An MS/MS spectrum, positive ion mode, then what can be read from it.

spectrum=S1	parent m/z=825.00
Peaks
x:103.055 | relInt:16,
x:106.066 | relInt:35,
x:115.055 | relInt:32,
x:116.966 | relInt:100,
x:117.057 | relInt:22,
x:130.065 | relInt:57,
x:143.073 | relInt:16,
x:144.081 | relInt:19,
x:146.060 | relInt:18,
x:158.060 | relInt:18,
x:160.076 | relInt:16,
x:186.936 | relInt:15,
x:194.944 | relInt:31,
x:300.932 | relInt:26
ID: Fragments with one fitting formula: 144.081 C10H10N+, 130.065 C9H8N+, 115.055 C9H7+, 106.066 C7H8N+, 103.055 C8H7+. Commonly read as 130.065 (indole methylene), though other structures fit. No formula scored well. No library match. RT = 2.7 min

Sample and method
Mass spectrometer: Q Exactive HF
Preparation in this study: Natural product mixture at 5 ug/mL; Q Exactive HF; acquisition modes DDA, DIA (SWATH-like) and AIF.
Run type: standard
Material: mixture of natural product standards
Method: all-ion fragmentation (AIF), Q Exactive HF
Dose: 5 ug/mL
Dataset: DDA, DIA and AIF comparison of a mixture of Natural Products.
Repository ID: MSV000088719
